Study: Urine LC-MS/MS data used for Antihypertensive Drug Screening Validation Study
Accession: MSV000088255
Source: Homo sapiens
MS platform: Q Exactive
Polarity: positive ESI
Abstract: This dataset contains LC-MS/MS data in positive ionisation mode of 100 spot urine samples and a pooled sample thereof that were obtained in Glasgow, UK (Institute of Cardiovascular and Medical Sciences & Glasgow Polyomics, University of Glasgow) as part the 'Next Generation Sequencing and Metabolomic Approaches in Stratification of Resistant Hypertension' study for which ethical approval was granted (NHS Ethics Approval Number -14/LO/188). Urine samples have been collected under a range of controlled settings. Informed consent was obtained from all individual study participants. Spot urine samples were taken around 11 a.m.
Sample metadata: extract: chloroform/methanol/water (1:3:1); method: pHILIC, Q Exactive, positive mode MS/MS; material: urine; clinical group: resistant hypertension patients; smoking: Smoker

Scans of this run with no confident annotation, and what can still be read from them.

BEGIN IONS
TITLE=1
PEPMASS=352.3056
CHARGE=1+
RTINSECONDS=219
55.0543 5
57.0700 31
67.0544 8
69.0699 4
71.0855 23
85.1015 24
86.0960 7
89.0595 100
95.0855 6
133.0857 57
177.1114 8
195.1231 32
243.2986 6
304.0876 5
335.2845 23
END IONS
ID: Fragments with one fitting formula: 133.0857 C6H13O3+, 95.0855 C7H11+, 89.0595 C4H9O2+, 86.0960 C5H12N+, 85.1015 C6H13+, 71.0855 C5H11+, 67.0544 C5H7+, 57.0700 C4H9+, 55.0543 C4H7+. Commonly read as 133.0857 (polyethylene glycol unit), 89.0595 (polyethylene glycol unit), though other structures fit. Formula: undetermined. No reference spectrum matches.

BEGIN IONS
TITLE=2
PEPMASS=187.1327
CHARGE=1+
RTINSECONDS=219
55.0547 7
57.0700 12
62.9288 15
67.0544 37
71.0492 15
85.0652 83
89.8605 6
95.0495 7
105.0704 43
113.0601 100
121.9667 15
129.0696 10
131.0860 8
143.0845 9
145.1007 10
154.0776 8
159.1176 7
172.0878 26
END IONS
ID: Fragments with one fitting formula: 113.0601 C6H9O2+, 85.0652 C5H9O+, 71.0492 C4H7O+, 67.0544 C5H7+, 57.0700 C4H9+, 55.0547 C4H7+. Formula: undetermined. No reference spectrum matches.

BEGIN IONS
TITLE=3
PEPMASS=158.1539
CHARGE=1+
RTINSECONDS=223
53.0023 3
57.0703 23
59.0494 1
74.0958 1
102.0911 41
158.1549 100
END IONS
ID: Fragments with one fitting formula: 102.0911 C5H12NO+, 57.0703 C4H9+. Formula: undetermined. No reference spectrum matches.

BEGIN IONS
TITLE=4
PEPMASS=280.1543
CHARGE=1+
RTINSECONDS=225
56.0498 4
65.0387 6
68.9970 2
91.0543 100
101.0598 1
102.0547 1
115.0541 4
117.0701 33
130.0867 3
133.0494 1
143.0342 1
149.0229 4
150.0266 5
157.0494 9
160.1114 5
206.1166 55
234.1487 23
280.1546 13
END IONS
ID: Fragments with one fitting formula: 157.0494 C7H9O4+, 117.0701 C9H9+, 91.0543 C7H7+, 65.0387 C5H5+. Commonly read as 91.0543 (benzyl or tropylium), though other structures fit. Formula: undetermined. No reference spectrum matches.

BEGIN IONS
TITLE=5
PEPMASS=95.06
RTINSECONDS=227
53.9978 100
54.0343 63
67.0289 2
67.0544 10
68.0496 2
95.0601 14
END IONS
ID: Fragments with one fitting formula: 67.0544 C5H7+, 54.0343 C3H4N+. Formula: undetermined. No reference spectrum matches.

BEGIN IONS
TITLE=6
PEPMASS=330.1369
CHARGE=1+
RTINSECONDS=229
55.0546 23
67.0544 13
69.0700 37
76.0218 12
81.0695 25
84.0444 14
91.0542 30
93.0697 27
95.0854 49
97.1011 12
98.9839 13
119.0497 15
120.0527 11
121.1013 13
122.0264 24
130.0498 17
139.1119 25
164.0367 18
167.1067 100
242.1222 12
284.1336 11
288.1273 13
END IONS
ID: Fragments with one fitting formula: 167.1067 C10H15O2+, 139.1119 C9H15O+, 130.0498 C5H8NO3+, 121.1013 C9H13+, 97.1011 C7H13+, 95.0854 C7H11+, 93.0697 C7H9+, 91.0542 C7H7+, 84.0444 C4H6NO+, 81.0695 C6H9+, 69.0700 C5H9+, 67.0544 C5H7+, 55.0546 C4H7+. Commonly read as 91.0542 (benzyl or tropylium), though other structures fit. Formula: undetermined. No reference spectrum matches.

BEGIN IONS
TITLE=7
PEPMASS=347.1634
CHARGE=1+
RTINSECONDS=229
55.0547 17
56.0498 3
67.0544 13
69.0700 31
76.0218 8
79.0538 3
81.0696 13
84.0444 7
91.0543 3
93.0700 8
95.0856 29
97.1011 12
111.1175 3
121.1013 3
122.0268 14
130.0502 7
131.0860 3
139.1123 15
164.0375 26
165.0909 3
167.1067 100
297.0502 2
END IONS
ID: Fragments with one fitting formula: 167.1067 C10H15O2+, 130.0502 C5H8NO3+, 97.1011 C7H13+, 95.0856 C7H11+, 93.0700 C7H9+, 84.0444 C4H6NO+, 81.0696 C6H9+, 69.0700 C5H9+, 67.0544 C5H7+. Formula: undetermined. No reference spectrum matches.

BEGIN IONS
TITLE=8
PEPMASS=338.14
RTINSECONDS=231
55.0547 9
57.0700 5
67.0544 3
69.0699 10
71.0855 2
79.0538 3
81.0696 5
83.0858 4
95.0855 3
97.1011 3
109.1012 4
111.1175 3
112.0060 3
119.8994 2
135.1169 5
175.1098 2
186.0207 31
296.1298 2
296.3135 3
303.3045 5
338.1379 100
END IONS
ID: Fragments with one fitting formula: 135.1169 C10H15+, 109.1012 C8H13+, 97.1011 C7H13+, 95.0855 C7H11+, 83.0858 C6H11+, 81.0696 C6H9+, 79.0538 C6H7+, 71.0855 C5H11+, 69.0699 C5H9+, 67.0544 C5H7+, 57.0700 C4H9+, 55.0547 C4H7+. Formula: undetermined. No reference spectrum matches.

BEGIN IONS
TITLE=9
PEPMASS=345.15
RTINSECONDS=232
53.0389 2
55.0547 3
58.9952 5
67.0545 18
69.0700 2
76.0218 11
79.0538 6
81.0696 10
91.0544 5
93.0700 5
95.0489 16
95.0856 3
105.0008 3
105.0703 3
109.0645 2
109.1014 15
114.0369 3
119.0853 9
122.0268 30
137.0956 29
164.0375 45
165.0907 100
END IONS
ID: Fragments with one fitting formula: 119.0853 C9H11+, 109.1014 C8H13+, 95.0489 C6H7O+, 81.0696 C6H9+, 79.0538 C6H7+, 67.0545 C5H7+. Formula: undetermined. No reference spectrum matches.

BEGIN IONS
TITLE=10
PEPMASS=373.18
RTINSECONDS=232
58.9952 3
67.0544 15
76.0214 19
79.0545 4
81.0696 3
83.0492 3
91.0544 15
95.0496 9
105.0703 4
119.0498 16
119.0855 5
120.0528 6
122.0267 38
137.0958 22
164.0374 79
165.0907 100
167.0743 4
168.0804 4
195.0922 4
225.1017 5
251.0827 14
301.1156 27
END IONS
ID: Fragments with one fitting formula: 137.0958 C9H13O+, 95.0496 C6H7O+, 91.0544 C7H7+, 67.0544 C5H7+. Commonly read as 91.0544 (benzyl or tropylium), though other structures fit. Formula: undetermined. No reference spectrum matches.

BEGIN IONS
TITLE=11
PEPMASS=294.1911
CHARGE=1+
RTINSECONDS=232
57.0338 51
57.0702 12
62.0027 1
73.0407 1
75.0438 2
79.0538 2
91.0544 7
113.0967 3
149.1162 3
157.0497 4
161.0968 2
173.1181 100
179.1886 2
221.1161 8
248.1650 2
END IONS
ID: Fragments with one fitting formula: 91.0544 C7H7+, 57.0702 C4H9+, 57.0338 C3H5O+. Formula: undetermined. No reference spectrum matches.

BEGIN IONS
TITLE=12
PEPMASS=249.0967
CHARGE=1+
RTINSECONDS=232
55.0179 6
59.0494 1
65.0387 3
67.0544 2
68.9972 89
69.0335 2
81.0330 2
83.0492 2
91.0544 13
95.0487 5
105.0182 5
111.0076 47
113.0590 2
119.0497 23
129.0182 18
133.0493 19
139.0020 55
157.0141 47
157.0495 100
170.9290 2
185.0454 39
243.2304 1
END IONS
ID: Fragments with one fitting formula: 157.0495 C7H9O4+, 133.0493 C5H9O4+, 129.0182 C5H5O4+, 55.0179 C3H3O+. Formula: undetermined. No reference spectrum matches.

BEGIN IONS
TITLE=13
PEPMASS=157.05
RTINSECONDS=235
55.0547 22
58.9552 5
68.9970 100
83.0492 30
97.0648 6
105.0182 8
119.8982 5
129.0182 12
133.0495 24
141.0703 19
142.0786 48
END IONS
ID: Fragments with one fitting formula: 129.0182 C5H5O4+, 105.0182 C3H5O4+, 97.0648 C6H9O+, 83.0492 C5H7O+, 55.0547 C4H7+. Formula: undetermined. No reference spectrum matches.

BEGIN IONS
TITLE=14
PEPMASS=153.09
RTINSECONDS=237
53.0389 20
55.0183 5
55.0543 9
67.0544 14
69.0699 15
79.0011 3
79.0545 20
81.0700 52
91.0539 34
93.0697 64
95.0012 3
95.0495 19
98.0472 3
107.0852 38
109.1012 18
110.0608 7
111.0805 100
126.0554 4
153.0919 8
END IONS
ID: Fragments with one fitting formula: 111.0805 C7H11O+, 109.1012 C8H13+, 107.0852 C8H11+, 95.0495 C6H7O+, 93.0697 C7H9+, 91.0539 C7H7+, 81.0700 C6H9+, 79.0545 C6H7+, 69.0699 C5H9+, 67.0544 C5H7+, 55.0543 C4H7+, 55.0183 C3H3O+, 53.0389 C4H5+. Commonly read as 91.0539 (benzyl or tropylium), though other structures fit. Formula: undetermined. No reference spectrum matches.

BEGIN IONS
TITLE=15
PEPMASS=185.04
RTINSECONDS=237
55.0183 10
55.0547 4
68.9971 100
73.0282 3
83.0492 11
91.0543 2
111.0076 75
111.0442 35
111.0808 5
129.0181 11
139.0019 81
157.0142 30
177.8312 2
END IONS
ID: Fragments with one fitting formula: 111.0442 C6H7O2+, 55.0183 C3H3O+. Formula: undetermined. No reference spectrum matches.
